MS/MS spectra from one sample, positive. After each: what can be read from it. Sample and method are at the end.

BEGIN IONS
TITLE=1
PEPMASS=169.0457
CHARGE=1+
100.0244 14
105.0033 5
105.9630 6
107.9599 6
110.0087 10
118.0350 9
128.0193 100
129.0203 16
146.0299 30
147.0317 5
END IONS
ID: Reads as magnesium adduct ion (MgC5H9N2O3+). This scan alone may not settle the call. tR 14 s.

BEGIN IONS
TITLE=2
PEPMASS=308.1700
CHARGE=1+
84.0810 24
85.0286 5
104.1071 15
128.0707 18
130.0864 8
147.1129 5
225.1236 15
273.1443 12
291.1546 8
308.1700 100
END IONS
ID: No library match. Formula: undetermined. By mass alone: 147.1129 C6H15N2O2+, 104.1071 C5H14NO+, 85.0286 C4H5O2+, 84.0810 C5H10N+. Commonly read as 104.1071 (choline), 84.0810 (lysine or pipecolate immonium), though other structures fit. tR 19 s.

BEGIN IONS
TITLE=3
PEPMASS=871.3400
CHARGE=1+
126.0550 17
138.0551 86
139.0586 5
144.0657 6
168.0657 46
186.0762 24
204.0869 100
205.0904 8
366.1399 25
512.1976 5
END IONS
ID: Best ion formula, uncertain: C32H59N2O25+. tR 21 s.
Structure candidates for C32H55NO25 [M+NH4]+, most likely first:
  Lacto-N-fucopentaose-2, CC(=O)NC1C(OC2C(O)C(CO)OC(OC(C(O)CO)C(O)C(O)C=O)C2O)OC(CO)C(OC2OC(C)C(O)C(O)C2O)C1OC1OC(CO)C(O)C(O)C1O (0.06)
  CC(=O)NC1C(OC2C(O)C(CO)OC(OC(C(O)CO)C(O)C(O)C=O)C2O)OC(CO)C(OC2OC(CO)C(O)C(O)C2OC2OC(C)C(O)C(O)C2O)C1O (0.05)
  CC(=O)NC1C(OC2C(CO)OC(OC3C(CO)OC(O)C(O)C3O)C(O)C2O)OC(CO)C(OC2OC(CO)C(O)C(O)C2O)C1OC1OC(C)C(O)C(O)C1O (0.04)
  CC(=O)NC1C(OC2C(O)C(CO)OC(OC3C(CO)OC(O)C(O)C3O)C2O)OC(CO)C(OC2OC(CO)C(O)C(O)C2OC2OC(C)C(O)C(O)C2O)C1O (0.04)
  none of these (0.81)
Annotated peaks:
  126.0550 C6H8NO2+
  138.0551 C7H8NO2+
  144.0657 C6H10NO3+
  168.0657 C8H10NO3+
  186.0762 C8H12NO4+
  204.0869 C8H14NO5+
  366.1399 C14H24NO10+
  512.1976 C20H34NO14+

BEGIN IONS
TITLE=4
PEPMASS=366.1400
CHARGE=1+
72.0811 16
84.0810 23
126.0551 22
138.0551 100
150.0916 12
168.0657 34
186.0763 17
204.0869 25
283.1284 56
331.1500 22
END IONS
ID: Best ion formula, uncertain: C14H24NO10+. Possibly formed in the source. tR 21 s.
Annotated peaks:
  72.0811 C4H10N+
  84.0810 C5H10N+
  126.0551 C6H8NO2+
  138.0551 C7H8NO2+
  150.0916 C9H12NO+
  168.0657 C8H10NO3+
  186.0763 C8H12NO4+
  204.0869 C8H14NO5+

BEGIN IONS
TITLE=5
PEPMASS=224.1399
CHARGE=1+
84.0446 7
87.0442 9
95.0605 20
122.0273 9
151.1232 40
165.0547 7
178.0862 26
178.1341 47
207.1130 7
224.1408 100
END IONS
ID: Best ion formula, uncertain: C11H18N3O2+. tR 22 s.
Annotated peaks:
  84.0446 C4H6NO+
  87.0442 C4H7O2+
  95.0605 C5H7N2+
  151.1232 C9H15N2+
  178.0862 C10H12NO2+
  178.1341 C10H16N3+
  207.1130 C11H15N2O2+
  224.1408 C11H18N3O2+ precursor

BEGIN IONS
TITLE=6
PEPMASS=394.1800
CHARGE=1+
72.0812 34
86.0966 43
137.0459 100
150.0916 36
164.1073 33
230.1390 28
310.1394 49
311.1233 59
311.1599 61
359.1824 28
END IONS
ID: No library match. Formula: undetermined. By mass alone: 86.0966 C5H12N+, 72.0812 C4H10N+. Commonly read as 86.0966 (leucine or isoleucine immonium), though other structures fit. tR 22 s.

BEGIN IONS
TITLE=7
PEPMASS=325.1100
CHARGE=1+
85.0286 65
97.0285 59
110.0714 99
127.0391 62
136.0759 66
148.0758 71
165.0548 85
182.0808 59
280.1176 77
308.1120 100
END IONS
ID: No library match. Formula: undetermined. By mass alone: 85.0286 C4H5O2+. tR 22 s.

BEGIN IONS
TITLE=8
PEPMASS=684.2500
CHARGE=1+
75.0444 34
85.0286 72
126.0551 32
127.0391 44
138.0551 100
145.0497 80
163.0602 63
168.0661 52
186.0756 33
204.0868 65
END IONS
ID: Best ion formula, uncertain: C31H42NO16+. tR 22 s.
Annotated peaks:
  75.0444 C3H7O2+
  85.0286 C4H5O2+
  126.0551 C6H8NO2+
  127.0391 C6H7O3+
  138.0551 C7H8NO2+
  145.0497 C6H9O4+
  163.0602 C6H11O5+
  168.0661 C8H10NO3+
  186.0756 C8H12NO4+
  204.0868 C8H14NO5+

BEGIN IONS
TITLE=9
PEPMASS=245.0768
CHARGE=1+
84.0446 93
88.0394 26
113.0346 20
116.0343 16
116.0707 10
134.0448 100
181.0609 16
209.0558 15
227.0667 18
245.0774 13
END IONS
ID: Tentatively PyroGlu-Asp, O=C(O)CC(NC(=O)C1CCC(=O)N1)C(=O)O or a related isomer (C9H12N2O6, [M+H]+). tR 22 s.
Structure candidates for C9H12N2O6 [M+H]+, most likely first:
  PyroGlu-Asp, O=C(O)CC(NC(=O)C1CCC(=O)N1)C(=O)O (0.64)
  none of these (0.36)
Annotated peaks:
  84.0446 C4H6NO+
  88.0394 C3H6NO2+
  113.0346 C4H5N2O2+
  116.0343 C4H6NO3+
  116.0707 C5H10NO2+
  134.0448 C4H8NO4+
  181.0609 C8H9N2O3+
  209.0558 C9H9N2O4+
  227.0667 C9H11N2O5+
  245.0774 C9H13N2O6+ precursor

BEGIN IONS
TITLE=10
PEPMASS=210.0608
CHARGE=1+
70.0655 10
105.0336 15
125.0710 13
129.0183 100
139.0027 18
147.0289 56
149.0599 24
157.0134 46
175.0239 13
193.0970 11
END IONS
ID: [M+NH4]+ of C6H8O7; best candidate, uncertain: Citric acid, O=C(O)CC(O)(CC(=O)O)C(=O)O. Likely class: Carboxylic acids and derivatives. tR 23 s.
Structure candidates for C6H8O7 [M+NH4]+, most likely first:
  Citric acid, O=C(O)CC(O)(CC(=O)O)C(=O)O (0.69)
  2-(dioxiran-3-ylmethyl)-2-hydroxybutanedioic acid, O=C(O)CC(O)(CC1OO1)C(=O)O (0.11)
  2-[(3R)-3,5,5-trihydroxy-2-oxooxolan-3-yl]acetic acid, O=C(O)CC1(O)CC(O)(O)OC1=O (0.04)
  2-(1-hydroperoxyethenyl)-2-hydroxybutanedioic acid, C=C(OO)C(O)(CC(=O)O)C(=O)O (0.04)
  none of these (0.12)
Annotated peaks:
  129.0183 C5H5O4+
  147.0289 C5H7O5+
  157.0134 C6H5O5+
  175.0239 C6H7O6+

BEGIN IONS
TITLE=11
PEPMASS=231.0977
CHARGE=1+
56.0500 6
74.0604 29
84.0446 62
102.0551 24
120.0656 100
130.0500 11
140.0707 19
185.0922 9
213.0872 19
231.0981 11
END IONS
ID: Tentatively Glu-Thr, CC(O)C(NC(=O)C(N)CCC(=O)O)C(=O)O or a related isomer (C9H16N2O6, [M+H-H2O]+). Likely class: Carboxylic acids and derivatives. tR 23 s.
Structure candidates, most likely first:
  CC(O)C(NC(=O)C1CCC(=O)N1)C(=O)O as [M+H]+ (0.25)
  Glu-Thr, CC(O)C(NC(=O)C(N)CCC(=O)O)C(=O)O as [M+H-H2O]+ (0.20)
  gamma-glutamylthreonine, CC(O)C(NC(=O)CCC(N)C(=O)O)C(=O)O as [M+H-H2O]+ (0.04)
  none of these (0.51)
Annotated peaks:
  56.0500 C3H6N+
  74.0604 C3H8NO+
  84.0446 C4H6NO+
  102.0551 C4H8NO2+
  120.0656 C4H10NO3+
  130.0500 C5H8NO3+
  140.0707 C7H10NO2+
  185.0922 C8H13N2O3+
  213.0872 C9H13N2O4+
  231.0981 C9H15N2O5+ precursor

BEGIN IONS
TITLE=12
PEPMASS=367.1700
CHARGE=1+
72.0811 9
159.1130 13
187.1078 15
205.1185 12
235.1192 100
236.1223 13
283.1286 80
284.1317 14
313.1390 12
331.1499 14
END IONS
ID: C14H27N2O9+; most likely C14H26N2O9 as [M+H]+. No structure assigned. tR 23 s.
Annotated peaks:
  72.0811 C4H10N+
  159.1130 C7H15N2O2+
  187.1078 C8H15N2O3+
  205.1185 C8H17N2O4+
  235.1192 C10H19O6+
  283.1286 C13H19N2O5+
  313.1390 C14H21N2O6+
  331.1499 C14H23N2O7+

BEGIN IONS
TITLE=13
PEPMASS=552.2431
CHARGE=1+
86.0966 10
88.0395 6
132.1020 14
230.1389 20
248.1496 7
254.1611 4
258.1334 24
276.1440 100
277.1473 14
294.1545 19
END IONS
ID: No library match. Formula candidates: C27H38NO11+ (score 0.18, explains 97%). By mass alone: 88.0395 C3H6NO2+, 86.0966 C5H12N+. tR 24 s.

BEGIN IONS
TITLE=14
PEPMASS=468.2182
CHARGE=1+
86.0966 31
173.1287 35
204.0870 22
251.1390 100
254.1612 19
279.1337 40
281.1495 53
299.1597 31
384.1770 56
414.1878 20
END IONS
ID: C18H34N3O11+; most likely C18H33N3O11 as [M+H]+. No structure assigned. tR 25 s.
Annotated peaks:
  86.0966 C5H12N+
  173.1287 C8H17N2O2+
  204.0870 C8H14NO5+
  251.1390 C13H19N2O3+
  254.1612 C10H24NO6+
  299.1597 C14H23N2O5+
  384.1770 C17H26N3O7+
  414.1878 C18H28N3O8+

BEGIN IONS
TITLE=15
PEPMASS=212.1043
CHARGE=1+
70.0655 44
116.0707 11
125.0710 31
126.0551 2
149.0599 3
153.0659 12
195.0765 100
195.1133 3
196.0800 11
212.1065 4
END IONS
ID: C9H14N3O3+; most likely C9H13N3O3 as [M+H]+. No structure assigned. tR 26 s.
Annotated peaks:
  70.0655 C4H8N+
  116.0707 C5H10NO2+
  125.0710 C6H9N2O+
  153.0659 C7H9N2O2+
  195.0765 C9H11N2O3+

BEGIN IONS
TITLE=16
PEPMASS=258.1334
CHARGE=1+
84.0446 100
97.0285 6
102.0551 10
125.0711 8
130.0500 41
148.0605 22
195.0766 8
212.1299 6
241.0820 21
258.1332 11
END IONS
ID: C12H20NO5+; most likely C12H19NO5 as [M+H]+. No structure assigned. tR 26 s.
Structure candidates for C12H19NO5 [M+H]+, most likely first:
  2-[[(E)-hept-2-enoyl]amino]pentanedioic acid, CCCCC=CC(=O)NC(CCC(=O)O)C(=O)O (0.08)
  2-(cyclohexanecarbonylamino)pentanedioic acid, O=C(O)CCC(NC(=O)C1CCCCC1)C(=O)O (0.08)
  none of these (0.84)
Annotated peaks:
  84.0446 C4H6NO+
  97.0285 C5H5O2+
  102.0551 C4H8NO2+
  130.0500 C5H8NO3+
  148.0605 C5H10NO4+
  258.1332 C12H20NO5+ precursor

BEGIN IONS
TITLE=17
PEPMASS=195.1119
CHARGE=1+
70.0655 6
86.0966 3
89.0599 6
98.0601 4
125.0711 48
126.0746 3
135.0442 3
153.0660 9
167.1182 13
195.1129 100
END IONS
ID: Best ion formula, uncertain: C10H15N2O2+. tR 26 s.
Structure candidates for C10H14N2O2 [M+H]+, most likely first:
  O=C1C2CCCN2C(=O)C2CCCN12 (0.22)
  C=CCC1NC(=O)C2CCCN2C1=O (0.09)
  none of these (0.69)
Annotated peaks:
  70.0655 C4H8N+
  86.0966 C5H12N+
  98.0601 C5H8NO+
  125.0711 C6H9N2O+
  135.0442 C8H7O2+
  153.0660 C7H9N2O2+
  167.1182 C9H15N2O+
  195.1129 C10H15N2O2+ precursor

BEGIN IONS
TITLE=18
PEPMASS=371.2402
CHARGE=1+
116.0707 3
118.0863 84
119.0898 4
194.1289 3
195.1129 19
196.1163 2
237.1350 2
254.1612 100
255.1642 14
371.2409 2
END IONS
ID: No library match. Formula: undetermined. By mass alone: 118.0863 C5H12NO2+. tR 29 s.

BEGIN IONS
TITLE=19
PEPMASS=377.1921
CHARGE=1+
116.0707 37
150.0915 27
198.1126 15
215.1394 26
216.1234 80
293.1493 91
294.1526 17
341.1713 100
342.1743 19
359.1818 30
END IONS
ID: C16H29N2O8+; most likely C16H28N2O8 as [M+H]+. No structure assigned. Likely class: Carboxylic acids and derivatives. tR 30 s.
Structure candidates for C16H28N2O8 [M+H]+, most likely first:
  CC(C)C(NCC(=O)C(O)C(O)C(O)CO)C(=O)N1CCCC1C(=O)O (in silico) (0.09)
  CC(C)C(NCC1(O)OC(CO)C(O)C1O)C(=O)N1CCCC1C(=O)O (in silico) (0.05)
  none of these (0.86)
Annotated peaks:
  116.0707 C5H10NO2+
  150.0915 C9H12NO+
  198.1126 C10H16NO3+
  215.1394 C10H19N2O3+
  216.1234 C10H18NO4+
  293.1493 C15H21N2O4+
  341.1713 C16H25N2O6+
  359.1818 C16H27N2O7+

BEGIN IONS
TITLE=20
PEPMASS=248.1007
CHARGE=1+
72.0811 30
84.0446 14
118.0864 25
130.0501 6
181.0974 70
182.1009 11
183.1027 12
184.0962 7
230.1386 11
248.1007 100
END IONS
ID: Best ion formula, uncertain: C10H15N3NaO3+. tR 30 s.
Annotated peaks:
  72.0811 C4H10N+
  84.0446 C4H6NO+
  118.0864 C5H12NO2+
  130.0501 C5H8NO3+
  181.0974 C9H13N2O2+
  184.0962 C9H14NO3+
  248.1007 C10H15N3NaO3+ precursor

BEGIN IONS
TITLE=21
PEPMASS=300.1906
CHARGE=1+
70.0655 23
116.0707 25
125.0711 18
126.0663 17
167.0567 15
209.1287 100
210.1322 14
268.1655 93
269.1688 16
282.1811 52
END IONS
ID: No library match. Formula candidates: C14H26N3O4+ (score 0.69, explains 81%). Top candidate: [M+H]+ of C14H25N3O4. Assuming C14H26N3O4+: assigned ions: 282.1811 C14H24N3O3+, 268.1655 C13H22N3O3+, 209.1287 C11H17N2O2+, 126.0663 C5H8N3O+, 125.0711 C6H9N2O+, 116.0707 C5H10NO2+, 70.0655 C4H8N+. Losses from the precursor: H2O to 282.1811, CH4O to 268.1655, C3H9NO2 to 209.1287. tR 31 s.

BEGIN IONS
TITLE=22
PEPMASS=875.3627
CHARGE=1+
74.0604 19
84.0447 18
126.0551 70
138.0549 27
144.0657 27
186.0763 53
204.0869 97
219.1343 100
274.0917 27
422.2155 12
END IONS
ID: Best ion formula, uncertain: C34H59N4O22+. tR 31 s.
Annotated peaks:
  74.0604 C3H8NO+
  84.0447 C4H6NO+
  126.0551 C6H8NO2+
  138.0549 C7H8NO2+
  144.0657 C6H10NO3+
  186.0763 C8H12NO4+
  204.0869 C8H14NO5+
  219.1343 C9H19N2O4+
  274.0917 C11H16NO7+

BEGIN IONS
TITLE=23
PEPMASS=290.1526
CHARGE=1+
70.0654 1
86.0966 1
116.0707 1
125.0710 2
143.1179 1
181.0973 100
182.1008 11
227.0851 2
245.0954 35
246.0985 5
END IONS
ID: Best ion formula, uncertain: C12H24N3O3S+. tR 32 s.
Annotated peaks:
  181.0973 C9H13N2O2+
  245.0954 C10H17N2O3S+

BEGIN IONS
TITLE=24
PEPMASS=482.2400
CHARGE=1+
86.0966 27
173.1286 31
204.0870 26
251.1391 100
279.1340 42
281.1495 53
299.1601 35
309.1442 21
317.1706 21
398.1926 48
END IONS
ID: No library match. Formula: undetermined. By mass alone: 86.0966 C5H12N+. Commonly read as 86.0966 (leucine or isoleucine immonium), though other structures fit. tR 33 s.

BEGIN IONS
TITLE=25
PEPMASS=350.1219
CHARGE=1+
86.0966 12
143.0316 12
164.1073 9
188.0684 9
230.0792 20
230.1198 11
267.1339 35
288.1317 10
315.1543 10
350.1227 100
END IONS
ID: C15H21NNaO7+; most likely C15H21NO7 as [M+Na]+. No structure assigned. Likely class: Carboxylic acids and derivatives. This scan alone may not settle the call. tR 33 s.
Annotated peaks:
  86.0966 C5H12N+
  143.0316 C4H8NaO4+
  164.1073 C10H14NO+
  188.0684 C9H11NNaO2+
  230.0792 C11H13NNaO3+
  350.1227 C15H21NNaO7+ precursor

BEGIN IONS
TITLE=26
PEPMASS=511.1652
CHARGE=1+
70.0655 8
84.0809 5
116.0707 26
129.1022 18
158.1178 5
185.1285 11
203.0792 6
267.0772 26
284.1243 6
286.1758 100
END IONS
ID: Best ion formula, uncertain: C20H32N4NaO6S2+. This scan alone may not settle the call. tR 33 s.
Structure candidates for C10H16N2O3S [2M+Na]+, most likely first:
  Cyclo(L-Pro-OMet), C[S+]([O-])CCC1NC(=O)C2CCCN2C1=O (0.30)
  none of these (0.70)
Annotated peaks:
  70.0655 C4H8N+
  84.0809 C5H10N+
  116.0707 C5H10NO2+
  129.1022 C6H13N2O+
  158.1178 C8H16NO2+
  185.1285 C9H17N2O2+
  203.0792 C9H12N2NaO2+
  286.1758 C13H24N3O4+

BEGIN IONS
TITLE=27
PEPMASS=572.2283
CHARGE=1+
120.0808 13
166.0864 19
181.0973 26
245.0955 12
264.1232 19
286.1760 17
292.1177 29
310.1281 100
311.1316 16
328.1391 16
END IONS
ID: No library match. Formula candidates: C33H34NO8+ (score 0.28, explains 93%). By mass alone: 120.0808 C8H10N+. tR 33 s.

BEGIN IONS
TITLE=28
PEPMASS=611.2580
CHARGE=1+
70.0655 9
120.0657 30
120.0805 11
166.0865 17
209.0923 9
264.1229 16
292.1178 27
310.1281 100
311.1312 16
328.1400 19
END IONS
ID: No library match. Formula: undetermined. By mass alone: 120.0805 C8H10N+, 120.0657 C4H10NO3+, 70.0655 C4H8N+. tR 34 s.

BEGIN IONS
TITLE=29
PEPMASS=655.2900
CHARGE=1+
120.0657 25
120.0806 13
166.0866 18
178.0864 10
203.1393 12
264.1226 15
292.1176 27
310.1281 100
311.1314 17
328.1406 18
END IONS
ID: Best ion formula, uncertain: C35H39N6O7+. tR 34 s.
Annotated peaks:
  120.0657 C4H10NO3+
  120.0806 C8H10N+
  166.0866 C9H12NO2+
  178.0864 C10H12NO2+
  203.1393 C9H19N2O3+
  264.1226 C14H18NO4+
  292.1176 C15H18NO5+

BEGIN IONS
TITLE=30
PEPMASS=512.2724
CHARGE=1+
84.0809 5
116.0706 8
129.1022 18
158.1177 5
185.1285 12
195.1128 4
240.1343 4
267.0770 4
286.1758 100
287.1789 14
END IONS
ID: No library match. Formula: undetermined. By mass alone: 116.0706 C5H10NO2+, 84.0809 C5H10N+. tR 34 s.

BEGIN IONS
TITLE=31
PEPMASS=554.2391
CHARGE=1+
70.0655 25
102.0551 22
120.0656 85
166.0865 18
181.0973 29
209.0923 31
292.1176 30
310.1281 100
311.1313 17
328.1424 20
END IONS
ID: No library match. Formula: undetermined. By mass alone: 120.0656 C4H10NO3+, 102.0551 C4H8NO2+, 70.0655 C4H8N+. Commonly read as 70.0655 (proline immonium), though other structures fit. tR 34 s.

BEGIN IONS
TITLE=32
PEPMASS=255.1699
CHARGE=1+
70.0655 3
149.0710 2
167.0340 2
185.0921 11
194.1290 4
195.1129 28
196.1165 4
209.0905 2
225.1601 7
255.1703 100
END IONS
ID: Best ion formula, uncertain: C13H23N2O3+. tR 36 s.
Annotated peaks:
  70.0655 C4H8N+
  185.0921 C8H13N2O3+
  195.1129 C10H15N2O2+
  225.1601 C12H21N2O2+
  255.1703 C13H23N2O3+ precursor

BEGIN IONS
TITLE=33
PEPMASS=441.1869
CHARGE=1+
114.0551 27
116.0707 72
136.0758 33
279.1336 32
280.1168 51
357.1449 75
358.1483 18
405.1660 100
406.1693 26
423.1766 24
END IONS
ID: C20H29N2O9+; most likely C20H28N2O9 as [M+H]+. No structure assigned. tR 36 s.
Structure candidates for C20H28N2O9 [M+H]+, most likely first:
  O=C(CNC(Cc1ccc(O)cc1)C(=O)N1CCCC1C(=O)O)C(O)C(O)C(O)CO (in silico) (0.09)
  O=C(O)C1CCCN1C(=O)C(Cc1ccc(O)cc1)NCC1(O)OC(CO)C(O)C1O (in silico) (0.05)
  none of these (0.86)
Annotated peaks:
  114.0551 C5H8NO2+
  116.0707 C5H10NO2+
  136.0758 C8H10NO+
  279.1336 C14H19N2O4+
  280.1168 C14H18NO5+
  357.1449 C19H21N2O5+
  405.1660 C20H25N2O7+
  423.1766 C20H27N2O8+

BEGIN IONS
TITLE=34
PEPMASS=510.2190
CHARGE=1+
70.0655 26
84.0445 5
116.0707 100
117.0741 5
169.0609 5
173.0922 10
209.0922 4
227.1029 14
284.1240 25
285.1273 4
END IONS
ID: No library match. Formula: undetermined. By mass alone: 116.0707 C5H10NO2+, 70.0655 C4H8N+. Commonly read as 70.0655 (proline immonium), though other structures fit. tR 36 s.

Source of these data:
Species: Homo sapiens
MS platform: Q Exactive
Study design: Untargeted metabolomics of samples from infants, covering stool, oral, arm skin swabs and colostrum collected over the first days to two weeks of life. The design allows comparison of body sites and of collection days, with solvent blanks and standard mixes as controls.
Sample: method: C18 reverse phase, positive ESI, Q Exactive; time: day 14; material: feces; extract: ethanol-water (9:1)
Repository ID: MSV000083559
